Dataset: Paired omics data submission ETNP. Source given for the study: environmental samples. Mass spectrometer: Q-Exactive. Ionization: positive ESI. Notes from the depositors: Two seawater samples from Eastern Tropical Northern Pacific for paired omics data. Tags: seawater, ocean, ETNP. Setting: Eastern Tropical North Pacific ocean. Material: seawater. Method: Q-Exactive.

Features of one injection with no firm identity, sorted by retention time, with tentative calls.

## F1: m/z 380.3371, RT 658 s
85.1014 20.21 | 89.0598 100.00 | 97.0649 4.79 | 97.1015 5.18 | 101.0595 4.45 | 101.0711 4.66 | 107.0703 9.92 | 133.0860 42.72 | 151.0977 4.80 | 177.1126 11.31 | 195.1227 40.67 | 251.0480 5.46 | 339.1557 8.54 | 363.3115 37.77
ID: [M+NH4]+ of C20H42O5; probably 3,6,9,12-Tetraoxatetracosan-1-ol, CCCCCCCCCCCCOCCOCCOCCOCCO or a near isomer. Class: Organooxygen compounds. (p = 0.81).
Chance of each structure for C20H42O5 [M+NH4]+: 0.81 3,6,9,12-Tetraoxatetracosan-1-ol, CCCCCCCCCCCCOCCOCCOCCOCCO | 0.06 2-[2-[2-[2-(3-methylundecoxy)ethoxy]ethoxy]ethoxy]ethanol, CCCCCCCCC(C)CCOCCOCCOCCOCCO | 0.13 something else
Peak formulas, by exact mass: m/z 85.1014 C6H13+ | m/z 97.0649 C6H9O+ | m/z 97.1015 C7H13+ | m/z 101.0595 C5H9O2+ | m/z 107.0703 C4H11O3+ | m/z 195.1227 C8H19O5+ (C12H27N lost) | m/z 363.3115 C20H43O5+ (NH3 lost)

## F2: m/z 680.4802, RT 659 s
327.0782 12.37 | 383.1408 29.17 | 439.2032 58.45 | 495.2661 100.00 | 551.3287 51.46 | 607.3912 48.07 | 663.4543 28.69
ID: Likely Tris(2,4-di-tert-butylphenyl)phosphate, CC(C)(C)c1ccc(OP(=O)(Oc2ccc(C(C)(C)C)cc2C(C)(C)C)Oc2ccc(C(C)(C)C)cc2C(C)(C)C)c(C(C)(C)C)c1 (C42H63O4P, [M+NH4]+). (p = 0.70).
Chance of each structure for C42H63O4P [M+NH4]+: 0.70 Tris(2,4-di-tert-butylphenyl)phosphate, CC(C)(C)c1ccc(OP(=O)(Oc2ccc(C(C)(C)C)cc2C(C)(C)C)Oc2ccc(C(C)(C)C)cc2C(C)(C)C)c(C(C)(C)C)c1 | 0.30 something else
Peak formulas, by exact mass: m/z 327.0782 C18H16O4P+ | m/z 383.1408 C22H24O4P+ | m/z 439.2032 C26H32O4P+ | m/z 495.2661 C30H40O4P+ (C12H27N lost) | m/z 551.3287 C34H48O4P+ (C8H19N lost) | m/z 607.3912 C38H56O4P+ (C4H11N lost) | m/z 663.4543 C42H64O4P+ (NH3 lost)

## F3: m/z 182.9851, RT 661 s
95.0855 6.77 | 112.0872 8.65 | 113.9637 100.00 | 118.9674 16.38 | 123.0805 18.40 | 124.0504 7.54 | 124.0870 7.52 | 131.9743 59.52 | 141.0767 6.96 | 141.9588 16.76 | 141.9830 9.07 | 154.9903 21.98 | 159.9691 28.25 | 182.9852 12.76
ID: Neutral losses: CO to 154.9903.

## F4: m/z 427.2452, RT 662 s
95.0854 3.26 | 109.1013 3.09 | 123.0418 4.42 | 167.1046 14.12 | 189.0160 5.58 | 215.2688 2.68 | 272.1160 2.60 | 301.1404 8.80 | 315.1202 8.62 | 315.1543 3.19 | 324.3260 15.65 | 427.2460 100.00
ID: Ion C24H36NaO5+, likely [M+Na]+ of C24H36O5; structure open. (p = 0.93).
Peak formulas, by exact mass: m/z 95.0854 C7H11+ | m/z 109.1013 C8H13+ | m/z 123.0418 C5H8NaO2+ | m/z 167.1046 C8H16NaO2+ | m/z 189.0160 C8H6NaO4+ | m/z 301.1404 C16H22NaO4+ (C8H14O lost) | m/z 315.1202 C16H20NaO5+ (C8H16 lost) | m/z 427.2460 C24H36NaO5+ precursor

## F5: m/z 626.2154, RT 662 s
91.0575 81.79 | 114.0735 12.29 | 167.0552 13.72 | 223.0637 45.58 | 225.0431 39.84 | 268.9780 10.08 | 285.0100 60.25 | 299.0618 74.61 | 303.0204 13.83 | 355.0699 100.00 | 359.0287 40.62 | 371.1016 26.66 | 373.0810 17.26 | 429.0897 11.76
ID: Reads as siloxane background ion. (p = 0.95)

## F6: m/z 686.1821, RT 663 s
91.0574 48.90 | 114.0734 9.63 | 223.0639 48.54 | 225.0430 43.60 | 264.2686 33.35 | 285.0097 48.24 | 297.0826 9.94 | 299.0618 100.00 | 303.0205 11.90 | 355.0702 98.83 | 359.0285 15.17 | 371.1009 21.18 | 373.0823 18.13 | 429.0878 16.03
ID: Reads as siloxane background ion. (p = 0.95)

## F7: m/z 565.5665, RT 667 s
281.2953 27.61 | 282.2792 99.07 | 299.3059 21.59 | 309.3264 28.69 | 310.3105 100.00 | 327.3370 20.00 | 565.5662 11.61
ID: [M+H]+ of C36H72N2O2; probably N-[2-(hexadecanoylamino)ethyl]octadecanamide, CCCCCCCCCCCCCCCCCC(=O)NCCNC(=O)CCCCCCCCCCCCCCC or a near isomer. (p = 0.73).
Chance of each structure for C36H72N2O2 [M+H]+: 0.73 N-[2-(hexadecanoylamino)ethyl]octadecanamide, CCCCCCCCCCCCCCCCCC(=O)NCCNC(=O)CCCCCCCCCCCCCCC | 0.27 something else
Peak formulas, by exact mass: m/z 281.2953 C18H37N2+ | m/z 282.2792 C18H36NO+ | m/z 299.3059 C18H39N2O+ | m/z 309.3264 C20H41N2+ | m/z 310.3105 C20H40NO+ | m/z 327.3370 C20H43N2O+ | m/z 565.5662 C36H73N2O2+ precursor

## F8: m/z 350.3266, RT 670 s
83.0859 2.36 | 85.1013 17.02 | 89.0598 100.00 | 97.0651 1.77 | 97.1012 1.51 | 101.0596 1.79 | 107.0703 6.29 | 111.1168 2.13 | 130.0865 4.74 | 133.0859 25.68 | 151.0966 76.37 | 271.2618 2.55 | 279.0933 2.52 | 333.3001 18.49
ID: [M+NH4]+ of C19H40O4; a weak lead is 2-[2-(2-tridecoxyethoxy)ethoxy]ethanol, CCCCCCCCCCCCCOCCOCCOCCO or something close to it. Class: Organooxygen compounds. (p = 0.56).
Chance of each structure for C19H40O4 [M+NH4]+: 0.56 2-[2-(2-tridecoxyethoxy)ethoxy]ethanol, CCCCCCCCCCCCCOCCOCCOCCO | 0.44 something else
Peak formulas, by exact mass: m/z 85.1013 C6H13+ | m/z 107.0703 C4H11O3+ | m/z 151.0966 C6H15O4+ (C13H29N lost) | m/z 333.3001 C19H41O4+ (NH3 lost)

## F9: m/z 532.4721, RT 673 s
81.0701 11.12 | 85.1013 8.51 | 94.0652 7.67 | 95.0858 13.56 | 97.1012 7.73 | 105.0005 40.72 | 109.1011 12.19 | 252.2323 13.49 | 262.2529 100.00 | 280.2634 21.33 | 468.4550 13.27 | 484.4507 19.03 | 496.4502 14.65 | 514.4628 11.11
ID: Ion C34H62NO3+, likely [M+H]+ of C34H61NO3; structure open. Class: Fatty Acyls. (p = 0.90).
Peak formulas, by exact mass: m/z 81.0701 C6H9+ | m/z 85.1013 C6H13+ | m/z 94.0652 C6H8N+ | m/z 95.0858 C7H11+ | m/z 97.1012 C7H13+ | m/z 109.1011 C8H13+ | m/z 252.2323 C16H30NO+ | m/z 262.2529 C18H32N+ | m/z 280.2634 C18H34NO+ | m/z 484.4507 C33H58NO+ (CH4O2 lost) | m/z 496.4502 C34H58NO+ (2 H2O lost) | m/z 514.4628 C34H60NO2+ (H2O lost)

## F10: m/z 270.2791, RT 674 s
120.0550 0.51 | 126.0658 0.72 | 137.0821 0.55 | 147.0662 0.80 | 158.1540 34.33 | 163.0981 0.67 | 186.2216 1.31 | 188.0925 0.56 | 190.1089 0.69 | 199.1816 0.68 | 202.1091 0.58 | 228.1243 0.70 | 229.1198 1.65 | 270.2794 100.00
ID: Formula candidates: C17H36NO+, score 0.64. The first would be C17H35NO as [M+H]+.

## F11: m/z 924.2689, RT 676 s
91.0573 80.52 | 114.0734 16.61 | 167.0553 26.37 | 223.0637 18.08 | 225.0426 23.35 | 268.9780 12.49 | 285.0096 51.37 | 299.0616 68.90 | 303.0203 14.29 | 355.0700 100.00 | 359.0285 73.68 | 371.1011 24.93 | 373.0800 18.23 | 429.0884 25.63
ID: Reads as siloxane background ion. (p = 0.95)

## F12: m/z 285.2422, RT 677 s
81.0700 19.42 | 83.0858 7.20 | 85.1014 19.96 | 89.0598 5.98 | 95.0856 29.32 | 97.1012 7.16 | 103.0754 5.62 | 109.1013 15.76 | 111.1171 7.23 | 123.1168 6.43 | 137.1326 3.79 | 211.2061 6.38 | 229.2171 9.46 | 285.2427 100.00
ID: Tentatively the lipid MG 14:0 (C17H34O4, [M+H-H2O]+). (p = 0.68).
Peak formulas, by exact mass: m/z 81.0700 C6H9+ | m/z 83.0858 C6H11+ | m/z 85.1014 C6H13+ | m/z 95.0856 C7H11+ (C10H22O3 lost) | m/z 97.1012 C7H13+ (C10H20O3 lost) | m/z 103.0754 C5H11O2+ (C12H22O lost) | m/z 109.1013 C8H13+ (C9H20O3 lost) | m/z 111.1171 C8H15+ (C9H18O3 lost) | m/z 123.1168 C9H15+ (C8H18O3 lost) | m/z 137.1326 C10H17+ (C7H16O3 lost) | m/z 211.2061 C14H27O+ (C3H6O2 lost) | m/z 229.2171 C14H29O2+ (C3H4O lost) | m/z 285.2427 C17H33O3+ precursor

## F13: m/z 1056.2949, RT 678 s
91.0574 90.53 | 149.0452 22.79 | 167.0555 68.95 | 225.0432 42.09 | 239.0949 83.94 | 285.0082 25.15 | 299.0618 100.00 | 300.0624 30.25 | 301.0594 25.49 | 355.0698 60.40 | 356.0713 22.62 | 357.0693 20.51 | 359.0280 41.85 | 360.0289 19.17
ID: Reads as siloxane background ion. (p = 0.95)

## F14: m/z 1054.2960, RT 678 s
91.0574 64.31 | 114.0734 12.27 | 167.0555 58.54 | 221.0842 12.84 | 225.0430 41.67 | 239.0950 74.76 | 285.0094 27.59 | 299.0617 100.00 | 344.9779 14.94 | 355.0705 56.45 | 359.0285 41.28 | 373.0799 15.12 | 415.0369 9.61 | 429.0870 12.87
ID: Reads as siloxane background ion. (p = 0.95)

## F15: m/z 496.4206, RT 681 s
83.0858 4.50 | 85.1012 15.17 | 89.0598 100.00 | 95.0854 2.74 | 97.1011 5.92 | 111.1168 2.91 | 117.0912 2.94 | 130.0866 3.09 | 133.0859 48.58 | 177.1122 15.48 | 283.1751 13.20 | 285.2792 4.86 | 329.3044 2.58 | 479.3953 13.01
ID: [M+NH4]+ of C26H54O7; a weak lead is 3,6,9,12,15,18-Hexaoxadotriacontan-1-ol, CCCCCCCCCCCCCCOCCOCCOCCOCCOCCOCCO or something close to it. (p = 0.59).
Chance of each structure for C26H54O7 [M+NH4]+: 0.59 3,6,9,12,15,18-Hexaoxadotriacontan-1-ol, CCCCCCCCCCCCCCOCCOCCOCCOCCOCCOCCO | 0.41 something else
Peak formulas, by exact mass: m/z 83.0858 C6H11+ | m/z 85.1012 C6H13+ | m/z 97.1011 C7H13+ | m/z 283.1751 C12H27O7+ | m/z 479.3953 C26H55O7+ (NH3 lost)

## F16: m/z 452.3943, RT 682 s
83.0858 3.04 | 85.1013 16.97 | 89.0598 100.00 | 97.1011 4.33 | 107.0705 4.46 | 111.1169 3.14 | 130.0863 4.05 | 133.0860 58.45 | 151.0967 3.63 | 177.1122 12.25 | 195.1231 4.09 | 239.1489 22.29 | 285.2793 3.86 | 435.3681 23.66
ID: [M+NH4]+ of C24H50O6; probably CCCCCCCCCCCCCCOCCOCCOCCOCCOCCO or a near isomer. (p = 0.73).
Chance of each structure for C24H50O6 [M+NH4]+: 0.73 CCCCCCCCCCCCCCOCCOCCOCCOCCOCCO | 0.27 something else
Peak formulas, by exact mass: m/z 85.1013 C6H13+ | m/z 97.1011 C7H13+ | m/z 107.0705 C4H11O3+ | m/z 195.1231 C8H19O5+ | m/z 239.1489 C10H23O6+ | m/z 435.3681 C24H51O6+ (NH3 lost)

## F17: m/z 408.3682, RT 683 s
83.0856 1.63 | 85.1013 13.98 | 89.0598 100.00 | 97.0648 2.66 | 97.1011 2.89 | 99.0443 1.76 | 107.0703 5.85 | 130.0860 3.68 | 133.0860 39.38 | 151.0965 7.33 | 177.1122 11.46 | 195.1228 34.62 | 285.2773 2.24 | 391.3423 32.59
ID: [M+NH4]+ of C22H46O5; a weak lead is 2-[2-[2-(2-tetradecoxyethoxy)ethoxy]ethoxy]ethanol, CCCCCCCCCCCCCCOCCOCCOCCOCCO or something close to it. (p = 0.68).
Chance of each structure for C22H46O5 [M+NH4]+: 0.68 2-[2-[2-(2-tetradecoxyethoxy)ethoxy]ethoxy]ethanol, CCCCCCCCCCCCCCOCCOCCOCCOCCO | 0.32 something else
Peak formulas, by exact mass: m/z 85.1013 C6H13+ | m/z 107.0703 C4H11O3+ | m/z 151.0965 C6H15O4+ | m/z 195.1228 C8H19O5+ | m/z 391.3423 C22H47O5+ (NH3 lost)

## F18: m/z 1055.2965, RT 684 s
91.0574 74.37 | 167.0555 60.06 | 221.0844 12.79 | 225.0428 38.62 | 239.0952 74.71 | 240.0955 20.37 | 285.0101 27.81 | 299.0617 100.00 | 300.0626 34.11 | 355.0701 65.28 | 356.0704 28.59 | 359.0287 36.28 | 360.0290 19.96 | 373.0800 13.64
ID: Reads as siloxane background ion. (p = 0.95)

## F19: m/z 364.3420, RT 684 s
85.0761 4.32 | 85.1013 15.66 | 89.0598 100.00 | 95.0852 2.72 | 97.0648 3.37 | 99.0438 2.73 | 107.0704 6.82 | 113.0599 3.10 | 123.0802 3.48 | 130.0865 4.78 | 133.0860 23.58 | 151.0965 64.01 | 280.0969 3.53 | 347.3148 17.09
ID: [M+NH4]+ of C20H42O4; a weak lead is 2-[2-(2-tetradecoxyethoxy)ethoxy]ethanol, CCCCCCCCCCCCCCOCCOCCOCCO or something close to it. (p = 0.60).
Chance of each structure for C20H42O4 [M+NH4]+: 0.60 2-[2-(2-tetradecoxyethoxy)ethoxy]ethanol, CCCCCCCCCCCCCCOCCOCCOCCO | 0.40 something else
Peak formulas, by exact mass: m/z 85.1013 C6H13+ | m/z 107.0704 C4H11O3+ | m/z 151.0965 C6H15O4+ | m/z 347.3148 C20H43O4+ (NH3 lost)

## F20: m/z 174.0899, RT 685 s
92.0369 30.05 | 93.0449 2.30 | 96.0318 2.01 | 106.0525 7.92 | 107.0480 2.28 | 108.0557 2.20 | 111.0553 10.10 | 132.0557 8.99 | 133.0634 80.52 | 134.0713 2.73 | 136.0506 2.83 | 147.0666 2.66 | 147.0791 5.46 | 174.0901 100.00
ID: Unknown.

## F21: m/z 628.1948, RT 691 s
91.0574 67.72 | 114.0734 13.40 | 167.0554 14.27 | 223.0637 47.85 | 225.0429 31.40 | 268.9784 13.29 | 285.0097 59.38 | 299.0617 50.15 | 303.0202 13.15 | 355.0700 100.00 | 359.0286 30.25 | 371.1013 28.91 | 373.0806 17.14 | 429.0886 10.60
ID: Reads as siloxane background ion. (p = 0.95)

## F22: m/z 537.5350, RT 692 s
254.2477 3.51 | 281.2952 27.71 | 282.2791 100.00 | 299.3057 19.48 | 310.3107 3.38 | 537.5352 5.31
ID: [M+H]+ of C34H68N2O2; probably N-[2-(hexadecanoylamino)ethyl]hexadecanamide, CCCCCCCCCCCCCCCC(=O)NCCNC(=O)CCCCCCCCCCCCCCC or a near isomer. (p = 0.73).
Chance of each structure for C34H68N2O2 [M+H]+: 0.73 N-[2-(hexadecanoylamino)ethyl]hexadecanamide, CCCCCCCCCCCCCCCC(=O)NCCNC(=O)CCCCCCCCCCCCCCC | 0.04 2-hexyl-N-[2-(2-hexyldecanoylamino)ethyl]decanamide, CCCCCCCCC(CCCCCC)C(=O)NCCNC(=O)C(CCCCCC)CCCCCCCC | 0.23 something else
Peak formulas, by exact mass: m/z 281.2952 C18H37N2+ | m/z 282.2791 C18H36NO+ | m/z 299.3057 C18H39N2O+ | m/z 537.5352 C34H69N2O2+ precursor

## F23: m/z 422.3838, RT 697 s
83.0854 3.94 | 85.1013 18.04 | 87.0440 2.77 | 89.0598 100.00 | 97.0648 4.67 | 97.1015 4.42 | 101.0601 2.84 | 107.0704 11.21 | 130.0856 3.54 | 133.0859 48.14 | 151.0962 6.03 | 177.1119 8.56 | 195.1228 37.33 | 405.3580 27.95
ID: [M+NH4]+ of C23H48O5; a weak lead is 2-[2-[2-(2-pentadecoxyethoxy)ethoxy]ethoxy]ethanol, CCCCCCCCCCCCCCCOCCOCCOCCOCCO or something close to it. (p = 0.52).
Chance of each structure for C23H48O5 [M+NH4]+: 0.52 2-[2-[2-(2-pentadecoxyethoxy)ethoxy]ethoxy]ethanol, CCCCCCCCCCCCCCCOCCOCCOCCOCCO | 0.48 something else
Peak formulas, by exact mass: m/z 85.1013 C6H13+ | m/z 97.0648 C6H9O+ | m/z 97.1015 C7H13+ | m/z 107.0704 C4H11O3+ | m/z 151.0962 C6H15O4+ | m/z 195.1228 C8H19O5+ | m/z 405.3580 C23H49O5+ (NH3 lost)

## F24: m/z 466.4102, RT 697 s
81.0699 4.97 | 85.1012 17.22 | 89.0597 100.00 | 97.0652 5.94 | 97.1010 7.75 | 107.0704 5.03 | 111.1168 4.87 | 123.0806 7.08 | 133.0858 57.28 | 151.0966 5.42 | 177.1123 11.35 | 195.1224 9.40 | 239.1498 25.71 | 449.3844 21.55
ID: [M+NH4]+ of C25H52O6; a weak lead is CCCCCCCCCCCCCCCOCCOCCOCCOCCOCCO or something close to it. Class: Organooxygen compounds. (p = 0.53).
Chance of each structure for C25H52O6 [M+NH4]+: 0.53 CCCCCCCCCCCCCCCOCCOCCOCCOCCOCCO | 0.47 something else
Peak formulas, by exact mass: m/z 81.0699 C6H9+ | m/z 85.1012 C6H13+ | m/z 97.0652 C6H9O+ | m/z 97.1010 C7H13+ | m/z 107.0704 C4H11O3+ | m/z 111.1168 C8H15+ | m/z 123.0806 C8H11O+ | m/z 151.0966 C6H15O4+ | m/z 195.1224 C8H19O5+ | m/z 239.1498 C10H23O6+ | m/z 449.3844 C25H53O6+ (NH3 lost)

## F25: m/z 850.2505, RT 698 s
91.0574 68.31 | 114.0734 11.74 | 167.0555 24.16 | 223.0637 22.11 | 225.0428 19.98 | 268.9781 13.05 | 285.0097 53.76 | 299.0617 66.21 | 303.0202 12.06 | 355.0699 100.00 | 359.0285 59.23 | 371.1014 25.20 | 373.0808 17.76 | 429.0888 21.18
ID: Reads as siloxane background ion. (p = 0.95)

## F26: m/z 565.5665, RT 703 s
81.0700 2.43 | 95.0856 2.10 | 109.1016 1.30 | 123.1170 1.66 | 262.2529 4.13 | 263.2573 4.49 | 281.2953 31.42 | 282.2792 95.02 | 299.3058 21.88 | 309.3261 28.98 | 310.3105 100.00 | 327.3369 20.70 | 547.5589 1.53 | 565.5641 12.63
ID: [M+H]+ of C36H72N2O2; probably N-[2-(hexadecanoylamino)ethyl]octadecanamide, CCCCCCCCCCCCCCCCCC(=O)NCCNC(=O)CCCCCCCCCCCCCCC or a near isomer. (p = 0.73).
Chance of each structure for C36H72N2O2 [M+H]+: 0.73 N-[2-(hexadecanoylamino)ethyl]octadecanamide, CCCCCCCCCCCCCCCCCC(=O)NCCNC(=O)CCCCCCCCCCCCCCC | 0.27 something else
Peak formulas, by exact mass: m/z 262.2529 C18H32N+ | m/z 281.2953 C18H37N2+ | m/z 282.2792 C18H36NO+ | m/z 299.3058 C18H39N2O+ | m/z 309.3261 C20H41N2+ | m/z 310.3105 C20H40NO+ | m/z 327.3369 C20H43N2O+ | m/z 565.5641 C36H73N2O2+ precursor

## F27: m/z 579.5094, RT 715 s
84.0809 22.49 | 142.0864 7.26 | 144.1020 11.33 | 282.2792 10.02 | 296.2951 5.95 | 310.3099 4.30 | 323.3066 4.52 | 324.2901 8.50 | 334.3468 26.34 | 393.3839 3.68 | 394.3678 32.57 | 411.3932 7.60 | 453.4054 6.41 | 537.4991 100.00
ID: Best ion formula, uncertain: C35H67N2O4+. (p = 0.71).
Peak formulas, by exact mass: m/z 84.0809 C5H10N+ | m/z 142.0864 C7H12NO2+ | m/z 144.1020 C7H14NO2+ | m/z 282.2792 C18H36NO+ | m/z 296.2951 C19H38NO+ | m/z 310.3099 C20H40NO+ | m/z 323.3066 C20H39N2O+ | m/z 324.2901 C20H38NO2+ | m/z 334.3468 C23H44N+ | m/z 394.3678 C25H48NO2+ (C10H19NO2 lost) | m/z 453.4054 C27H53N2O3+ (C8H14O lost) | m/z 537.4991 C33H65N2O3+ (C2H2O lost)

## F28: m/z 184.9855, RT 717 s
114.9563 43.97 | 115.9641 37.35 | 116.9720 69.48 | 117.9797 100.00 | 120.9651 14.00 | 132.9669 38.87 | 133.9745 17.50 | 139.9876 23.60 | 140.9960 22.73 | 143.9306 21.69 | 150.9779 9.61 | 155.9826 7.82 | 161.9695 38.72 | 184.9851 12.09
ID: Reads as inorganic or metal-containing ion. (p = 0.80)

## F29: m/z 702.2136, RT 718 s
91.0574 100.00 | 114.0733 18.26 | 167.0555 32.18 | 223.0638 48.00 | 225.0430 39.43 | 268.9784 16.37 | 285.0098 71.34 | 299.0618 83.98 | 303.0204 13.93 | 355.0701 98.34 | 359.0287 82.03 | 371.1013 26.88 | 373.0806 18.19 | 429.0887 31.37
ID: Reads as siloxane background ion. (p = 0.95)
